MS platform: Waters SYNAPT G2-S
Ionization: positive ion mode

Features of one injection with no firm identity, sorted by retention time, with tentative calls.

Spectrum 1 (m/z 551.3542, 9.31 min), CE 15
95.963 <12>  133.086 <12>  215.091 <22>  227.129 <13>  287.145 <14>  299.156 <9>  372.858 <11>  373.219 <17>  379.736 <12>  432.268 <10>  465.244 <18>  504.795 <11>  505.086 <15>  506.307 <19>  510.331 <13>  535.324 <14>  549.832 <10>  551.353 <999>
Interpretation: Ion formula probably C29H52NaO8+. A better scan would help confirm this.

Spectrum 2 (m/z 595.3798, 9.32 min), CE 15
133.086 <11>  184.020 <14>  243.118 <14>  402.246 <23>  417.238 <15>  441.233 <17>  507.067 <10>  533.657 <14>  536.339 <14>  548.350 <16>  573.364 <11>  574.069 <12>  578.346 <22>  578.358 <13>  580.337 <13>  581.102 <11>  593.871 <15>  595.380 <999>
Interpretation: Ion formula probably C31H56NaO9+. A better scan would help confirm this.

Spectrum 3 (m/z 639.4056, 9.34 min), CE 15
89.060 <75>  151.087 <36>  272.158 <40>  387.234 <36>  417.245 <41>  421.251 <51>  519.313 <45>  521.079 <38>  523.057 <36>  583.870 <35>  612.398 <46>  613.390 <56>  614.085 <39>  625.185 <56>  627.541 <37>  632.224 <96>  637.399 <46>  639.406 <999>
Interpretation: Ion formula probably C33H60NaO10+. A better scan would help confirm this. The spectrum may be mixed.

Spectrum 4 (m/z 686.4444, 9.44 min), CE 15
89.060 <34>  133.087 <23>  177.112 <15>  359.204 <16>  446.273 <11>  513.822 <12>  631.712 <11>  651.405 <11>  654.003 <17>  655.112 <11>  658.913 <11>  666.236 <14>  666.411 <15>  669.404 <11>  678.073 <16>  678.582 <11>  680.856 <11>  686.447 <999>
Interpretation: Ion formula probably C36H64NO11+. The call may need more than this one scan. The spectrum may be mixed.

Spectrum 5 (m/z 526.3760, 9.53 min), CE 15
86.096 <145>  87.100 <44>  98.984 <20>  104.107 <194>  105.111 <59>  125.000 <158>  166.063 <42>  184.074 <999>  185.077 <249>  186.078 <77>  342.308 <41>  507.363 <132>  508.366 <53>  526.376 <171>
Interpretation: Composition C26H55NO7P+; not identified further. Likely class: Glycerophospholipids. The selected precursor is its M+2 isotope peak.

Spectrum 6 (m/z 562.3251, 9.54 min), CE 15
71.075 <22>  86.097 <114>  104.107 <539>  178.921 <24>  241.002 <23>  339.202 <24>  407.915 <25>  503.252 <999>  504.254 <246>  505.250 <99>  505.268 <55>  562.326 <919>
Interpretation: Probably LPC 18:0, C26H54NO7P, as [M+K]+.
Assigned peaks: 562.326 C26H54KNO7P+ precursor | 505.268 C23H47KO7P+ (C3H7N lost) | 503.252 C23H45KO7P+ (C3H9N lost) | 104.107 C5H14NO+ | 86.097 C5H12N+

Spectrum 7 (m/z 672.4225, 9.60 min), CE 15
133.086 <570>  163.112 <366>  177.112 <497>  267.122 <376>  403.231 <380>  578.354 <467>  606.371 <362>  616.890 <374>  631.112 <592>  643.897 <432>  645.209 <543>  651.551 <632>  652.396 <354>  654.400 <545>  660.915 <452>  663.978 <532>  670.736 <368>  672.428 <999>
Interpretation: Composition C33H64NNaO9P+; not identified further. A better scan would help confirm this. The spectrum may be mixed.

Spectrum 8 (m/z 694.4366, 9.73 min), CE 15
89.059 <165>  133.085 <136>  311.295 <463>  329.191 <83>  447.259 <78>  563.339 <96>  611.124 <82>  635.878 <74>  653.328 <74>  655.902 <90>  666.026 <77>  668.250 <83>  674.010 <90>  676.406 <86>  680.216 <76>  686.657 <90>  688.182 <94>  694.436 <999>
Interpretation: Likely multiply charged ion. Another ion of the same compound would help confirm this. The spectrum may be mixed.

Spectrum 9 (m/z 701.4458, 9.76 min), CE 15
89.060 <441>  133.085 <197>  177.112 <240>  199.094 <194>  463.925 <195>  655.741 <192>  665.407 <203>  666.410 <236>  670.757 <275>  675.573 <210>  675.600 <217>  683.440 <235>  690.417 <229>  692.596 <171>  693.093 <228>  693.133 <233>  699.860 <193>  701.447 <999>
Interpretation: Likely multiply charged ion. Another ion of the same compound would help confirm this. The spectrum may be mixed.

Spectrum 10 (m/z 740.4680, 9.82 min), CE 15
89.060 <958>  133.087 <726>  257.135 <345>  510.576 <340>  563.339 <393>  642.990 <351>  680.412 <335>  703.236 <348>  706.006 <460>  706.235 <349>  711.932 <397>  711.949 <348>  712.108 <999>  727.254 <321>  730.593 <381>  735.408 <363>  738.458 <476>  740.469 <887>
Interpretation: Likely multiply charged ion. Another ion of the same compound would help confirm this. The spectrum may be mixed.

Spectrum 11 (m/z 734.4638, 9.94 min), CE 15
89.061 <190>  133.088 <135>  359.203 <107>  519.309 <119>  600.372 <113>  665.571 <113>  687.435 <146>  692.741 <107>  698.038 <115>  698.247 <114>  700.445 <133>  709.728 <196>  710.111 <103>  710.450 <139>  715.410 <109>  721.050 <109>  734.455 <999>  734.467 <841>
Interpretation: Likely multiply charged ion. Another ion of the same compound would help confirm this. The spectrum may be mixed.

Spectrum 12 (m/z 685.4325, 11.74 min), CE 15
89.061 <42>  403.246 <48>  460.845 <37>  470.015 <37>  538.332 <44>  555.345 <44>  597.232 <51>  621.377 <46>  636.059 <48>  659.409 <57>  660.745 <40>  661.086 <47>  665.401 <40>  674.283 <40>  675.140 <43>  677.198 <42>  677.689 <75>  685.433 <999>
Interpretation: Composition C42H63NaO4P+; not identified further. Another ion of the same compound would help confirm this. The spectrum may be mixed.

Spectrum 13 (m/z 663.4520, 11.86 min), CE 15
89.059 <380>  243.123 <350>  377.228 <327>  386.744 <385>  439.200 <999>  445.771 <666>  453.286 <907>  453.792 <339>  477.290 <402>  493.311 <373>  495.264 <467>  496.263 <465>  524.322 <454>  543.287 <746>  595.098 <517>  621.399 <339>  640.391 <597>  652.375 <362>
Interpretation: Composition C42H64O4P+; not identified further. A better scan would help confirm this. Much of the strong signal is not assigned to this ion. The spectrum may be mixed.

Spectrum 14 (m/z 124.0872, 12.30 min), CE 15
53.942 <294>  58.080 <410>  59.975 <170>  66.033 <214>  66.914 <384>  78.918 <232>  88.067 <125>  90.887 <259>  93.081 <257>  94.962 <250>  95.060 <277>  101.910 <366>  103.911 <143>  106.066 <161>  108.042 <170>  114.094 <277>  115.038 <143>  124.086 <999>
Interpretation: Ion formula probably C6H10N3+. A better scan would help confirm this. Much of the strong signal is not assigned to this ion.

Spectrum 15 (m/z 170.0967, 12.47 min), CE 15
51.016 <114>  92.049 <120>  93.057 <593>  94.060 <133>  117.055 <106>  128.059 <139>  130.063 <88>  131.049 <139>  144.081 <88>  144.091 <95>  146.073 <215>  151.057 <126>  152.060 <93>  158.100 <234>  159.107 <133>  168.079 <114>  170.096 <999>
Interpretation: Ion formula probably C12H12N+.

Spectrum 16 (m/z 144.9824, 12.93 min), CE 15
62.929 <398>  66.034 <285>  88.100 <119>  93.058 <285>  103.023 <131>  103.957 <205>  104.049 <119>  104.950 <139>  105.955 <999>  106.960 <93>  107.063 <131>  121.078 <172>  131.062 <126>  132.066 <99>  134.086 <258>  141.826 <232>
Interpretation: Formula: undetermined. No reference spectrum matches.

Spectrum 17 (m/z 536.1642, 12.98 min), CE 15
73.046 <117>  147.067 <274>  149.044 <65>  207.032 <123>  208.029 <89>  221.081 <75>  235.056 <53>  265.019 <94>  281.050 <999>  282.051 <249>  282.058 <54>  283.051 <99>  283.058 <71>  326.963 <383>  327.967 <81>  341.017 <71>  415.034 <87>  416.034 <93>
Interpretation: Likely siloxane background ion.

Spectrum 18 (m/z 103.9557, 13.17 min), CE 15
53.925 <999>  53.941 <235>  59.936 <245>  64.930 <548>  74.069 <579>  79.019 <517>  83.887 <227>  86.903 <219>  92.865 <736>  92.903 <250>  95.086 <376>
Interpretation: Formula: undetermined. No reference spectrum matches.

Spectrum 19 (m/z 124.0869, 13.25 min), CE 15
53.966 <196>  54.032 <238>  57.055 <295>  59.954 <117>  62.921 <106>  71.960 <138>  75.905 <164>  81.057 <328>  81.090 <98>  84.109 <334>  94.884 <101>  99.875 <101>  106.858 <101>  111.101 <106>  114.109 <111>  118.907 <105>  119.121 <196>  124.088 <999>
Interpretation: Composition C6H10N3+; not identified further. A better scan would help confirm this. Much of the strong signal is not assigned to this ion.

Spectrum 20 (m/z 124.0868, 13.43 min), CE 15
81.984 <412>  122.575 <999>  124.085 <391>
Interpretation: Ion formula probably C6H10N3+. A better scan would help confirm this. Much of the strong signal is not assigned to this ion.

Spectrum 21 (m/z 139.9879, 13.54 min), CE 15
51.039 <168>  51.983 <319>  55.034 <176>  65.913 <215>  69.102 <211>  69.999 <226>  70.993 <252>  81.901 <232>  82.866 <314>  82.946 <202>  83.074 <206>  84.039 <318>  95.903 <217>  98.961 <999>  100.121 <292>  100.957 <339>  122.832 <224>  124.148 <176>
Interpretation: Likely inorganic or metal-containing ion. A better scan would help confirm this.

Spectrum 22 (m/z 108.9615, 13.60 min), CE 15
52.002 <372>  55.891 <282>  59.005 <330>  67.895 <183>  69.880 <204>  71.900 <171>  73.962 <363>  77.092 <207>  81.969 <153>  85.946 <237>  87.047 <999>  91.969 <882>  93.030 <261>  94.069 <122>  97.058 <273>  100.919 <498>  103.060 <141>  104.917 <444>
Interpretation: Likely inorganic or metal-containing ion. A better scan would help confirm this. The spectrum may be mixed.

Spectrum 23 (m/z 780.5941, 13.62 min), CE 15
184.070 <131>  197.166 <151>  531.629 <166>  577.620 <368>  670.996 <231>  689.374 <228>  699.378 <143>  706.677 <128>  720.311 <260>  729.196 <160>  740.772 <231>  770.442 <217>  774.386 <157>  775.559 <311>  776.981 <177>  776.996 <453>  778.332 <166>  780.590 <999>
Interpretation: Formula: undetermined. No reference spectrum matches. The spectrum may be mixed.

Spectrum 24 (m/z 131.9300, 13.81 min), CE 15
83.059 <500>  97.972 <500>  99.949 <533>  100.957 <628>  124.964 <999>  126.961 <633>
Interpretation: Likely inorganic or metal-containing ion. A better scan would help confirm this.

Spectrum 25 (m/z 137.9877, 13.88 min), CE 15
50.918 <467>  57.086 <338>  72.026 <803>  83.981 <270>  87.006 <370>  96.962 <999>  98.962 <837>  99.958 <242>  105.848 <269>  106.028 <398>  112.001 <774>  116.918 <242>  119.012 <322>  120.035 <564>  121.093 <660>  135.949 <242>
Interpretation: Likely inorganic or metal-containing ion. A better scan would help confirm this.
